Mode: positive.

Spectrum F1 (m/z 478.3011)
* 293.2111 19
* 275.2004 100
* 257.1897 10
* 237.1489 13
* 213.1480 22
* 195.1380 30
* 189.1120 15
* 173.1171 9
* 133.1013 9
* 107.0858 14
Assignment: Likely formula C23H40O9 ([M+NH4]+, ion C23H44NO9+). Some main peaks are unassigned, so the spectrum may be mixed. Eluted at 5.6 min.

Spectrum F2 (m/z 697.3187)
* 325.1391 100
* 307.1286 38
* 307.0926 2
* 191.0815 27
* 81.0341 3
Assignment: Candidate ion formulas, none certain: C33H49N2O14+ 0.21. Eluted at 5.7 min.

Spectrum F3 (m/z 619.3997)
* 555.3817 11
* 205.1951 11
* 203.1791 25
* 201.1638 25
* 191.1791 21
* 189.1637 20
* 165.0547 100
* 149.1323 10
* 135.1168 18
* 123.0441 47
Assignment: Likely formula C39H54O6 ([M+H]+, ion C39H55O6+). Eluted at 5.6 min.
Fragment ions: 123.0441: C7H7O2+; 135.1168: C10H15+; 149.1323: C11H17+; 165.0547: C9H9O3+; 189.1637: C14H21+; 191.1791: C14H23+; 201.1638: C15H21+; 203.1791: C15H23+; 205.1951: C15H25+; 555.3817: C38H51O3+ (CH2O2 + H2O lost)
Candidates for C39H54O6 [M+H]+, with the chance of each: 3-O-cis-Coumaroylmaslinic acid, CC1(C)CCC2(C(=O)O)CCC3(C)C(=CCC4C5(C)CC(O)C(OC(=O)C=Cc6ccc(O)cc6)C(C)(C)C5CCC43C)C2C1 0.08; CC1CCC2(C(=O)O)CCC3(COc4ccc(C=CC(=O)O)cc4)C(=CCC4C5(C)CCC(O)C(C)(C)C5CCC43C)C2C1C 0.03; other 0.89

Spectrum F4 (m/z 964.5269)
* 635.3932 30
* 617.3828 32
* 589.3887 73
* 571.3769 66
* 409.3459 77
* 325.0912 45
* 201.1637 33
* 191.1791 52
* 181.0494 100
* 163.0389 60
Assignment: Likely formula C50H74O17 ([M+NH4]+, ion C50H78NO17+). Eluted at 5.5 min.
Fragment ions: 163.0389: C9H7O3+; 181.0494: C9H9O4+; 191.1791: C14H23+; 201.1637: C15H21+; 325.0912: C15H17O8+; 409.3459: C29H45O+; 571.3769: C38H51O4+; 589.3887: C38H53O5+; 617.3828: C39H53O6+; 635.3932: C39H55O7+

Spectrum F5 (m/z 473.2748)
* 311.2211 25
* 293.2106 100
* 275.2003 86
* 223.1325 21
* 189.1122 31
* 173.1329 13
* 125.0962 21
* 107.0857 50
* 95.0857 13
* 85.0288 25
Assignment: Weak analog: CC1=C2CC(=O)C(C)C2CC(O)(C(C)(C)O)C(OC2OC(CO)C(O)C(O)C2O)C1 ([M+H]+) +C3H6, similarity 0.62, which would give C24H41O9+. Candidate ion formulas, none certain: C24H41O9+ 0.82. Under C24H41O9+: peaks explained: 311.2211 C18H31O4+, 293.2106 C18H29O3+, 275.2003 C18H27O2+, 223.1325 C13H19O3+, 189.1122 C9H17O4+, 173.1329 C13H17+, 125.0962 C8H13O+, 107.0857 C8H11+, 95.0857 C7H11+, 85.0288 C4H5O2+. Neutral losses: C6H10O5 to 311.2211, C6H12O6 to 293.2106. Eluted at 5.6 min.

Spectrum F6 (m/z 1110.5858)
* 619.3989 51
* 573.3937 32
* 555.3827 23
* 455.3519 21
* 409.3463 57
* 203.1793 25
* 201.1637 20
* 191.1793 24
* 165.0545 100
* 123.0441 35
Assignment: No confident match or formula. Eluted at 5.7 min.

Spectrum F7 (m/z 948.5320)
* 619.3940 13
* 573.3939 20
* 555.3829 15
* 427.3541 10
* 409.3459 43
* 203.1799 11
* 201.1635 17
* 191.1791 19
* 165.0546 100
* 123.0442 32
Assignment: Likely formula C50H74O16 ([M+NH4]+, ion C50H78NO16+). Eluted at 5.6 min.
Fragment ions: 123.0442: C7H7O2+; 165.0546: C9H9O3+; 191.1791: C14H23+; 201.1635: C15H21+; 203.1799: C15H23+; 409.3459: C29H45O+; 555.3829: C38H51O3+; 573.3939: C38H53O4+

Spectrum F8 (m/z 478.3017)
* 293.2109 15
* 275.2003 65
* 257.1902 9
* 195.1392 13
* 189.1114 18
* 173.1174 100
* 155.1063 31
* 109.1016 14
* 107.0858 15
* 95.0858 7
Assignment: Likely formula C23H40O9 ([M+NH4]+, ion C23H44NO9+). A better scan would help confirm this. Eluted at 5.6 min.
Fragment ions: 95.0858: C7H11+; 107.0858: C8H11+; 109.1016: C8H13+; 155.1063: C9H15O2+; 173.1174: C9H17O3+; 189.1114: C9H17O4+; 195.1392: C12H19O2+; 257.1902: C18H25O+

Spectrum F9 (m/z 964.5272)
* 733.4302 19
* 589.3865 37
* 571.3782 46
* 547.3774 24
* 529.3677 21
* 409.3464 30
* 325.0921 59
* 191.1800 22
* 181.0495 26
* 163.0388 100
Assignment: Likely formula C50H74O17 ([M+NH4]+, ion C50H78NO17+). Eluted at 5.6 min.
Fragment ions: 163.0388: C9H7O3+; 181.0495: C9H9O4+; 191.1800: C14H23+; 325.0921: C15H17O8+; 409.3464: C29H45O+; 547.3774: C36H51O4+; 571.3782: C38H51O4+

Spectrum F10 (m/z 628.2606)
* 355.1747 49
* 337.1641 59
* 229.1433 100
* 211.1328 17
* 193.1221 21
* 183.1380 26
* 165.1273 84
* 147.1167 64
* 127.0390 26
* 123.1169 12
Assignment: Ion formula probably C29H42NO14+. Eluted at 5.7 min.
Fragment ions: 123.1169: C9H15+; 127.0390: C6H7O3+; 147.1167: C11H15+; 165.1273: C11H17O+; 183.1380: C11H19O2+; 193.1221: C12H17O2+; 211.1328: C12H19O3+; 229.1433: C12H21O4+; 337.1641: C18H25O6+; 355.1747: C18H27O7+

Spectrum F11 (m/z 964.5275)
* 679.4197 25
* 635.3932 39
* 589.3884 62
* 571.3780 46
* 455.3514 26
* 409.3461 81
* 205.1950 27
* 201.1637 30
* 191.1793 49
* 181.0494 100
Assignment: Likely formula C50H74O17 ([M+NH4]+, ion C50H78NO17+). Eluted at 5.6 min.
Fragment ions: 181.0494: C9H9O4+; 191.1793: C14H23+; 201.1637: C15H21+; 205.1950: C15H25+; 409.3461: C29H45O+; 455.3514: C30H47O3+; 571.3780: C38H51O4+; 589.3884: C38H53O5+; 635.3932: C39H55O7+; 679.4197: C41H59O8+

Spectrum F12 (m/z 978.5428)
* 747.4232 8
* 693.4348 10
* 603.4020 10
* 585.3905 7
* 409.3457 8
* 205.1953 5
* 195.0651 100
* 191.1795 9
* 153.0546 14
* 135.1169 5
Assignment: Ion formula probably C51H80NO17+. Eluted at 5.8 min.
Fragment ions: 135.1169: C10H15+; 153.0546: C8H9O3+; 191.1795: C14H23+; 195.0651: C10H11O4+; 205.1953: C15H25+; 409.3457: C29H45O+; 693.4348: C42H61O8+

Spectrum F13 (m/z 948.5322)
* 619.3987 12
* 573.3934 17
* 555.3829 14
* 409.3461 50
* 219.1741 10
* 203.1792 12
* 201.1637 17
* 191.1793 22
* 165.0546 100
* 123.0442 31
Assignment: Likely formula C50H74O16 ([M+NH4]+, ion C50H78NO16+). Eluted at 5.6 min.
Fragment ions: 123.0442: C7H7O2+; 165.0546: C9H9O3+; 191.1793: C14H23+; 201.1637: C15H21+; 203.1792: C15H23+; 219.1741: C15H23O+; 409.3461: C29H45O+; 555.3829: C38H51O3+; 573.3934: C38H53O4+; 619.3987: C39H55O6+

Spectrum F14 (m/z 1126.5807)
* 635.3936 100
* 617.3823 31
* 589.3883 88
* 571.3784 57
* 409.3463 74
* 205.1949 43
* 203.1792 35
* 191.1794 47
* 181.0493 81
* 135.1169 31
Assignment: Likely formula C28H42O11 ([2M+NH4]+, ion C56H88NO22+). Another ion of the same compound would help confirm this. Eluted at 5.6 min.
Fragment ions: 135.1169: C10H15+; 181.0493: C9H9O4+; 191.1794: C14H23+; 203.1792: C15H23+; 205.1949: C15H25+; 409.3463: C29H45O+; 635.3936: C39H55O7+

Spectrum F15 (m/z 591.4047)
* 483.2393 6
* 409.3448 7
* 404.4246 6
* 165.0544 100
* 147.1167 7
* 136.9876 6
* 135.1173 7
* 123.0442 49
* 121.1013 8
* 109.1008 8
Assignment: Ion formula probably C38H55O5+. A better scan would help confirm this. Eluted at 5.6 min.
Fragment ions: 109.1008: C8H13+; 121.1013: C9H13+; 123.0442: C7H7O2+; 135.1173: C10H15+; 147.1167: C11H15+; 165.0544: C9H9O3+

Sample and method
Sample origin: Sanguisorba minor
Instrument: Orbitrap Fusion
Setting: botanical garden, adult live plants
Material: leaf
Study: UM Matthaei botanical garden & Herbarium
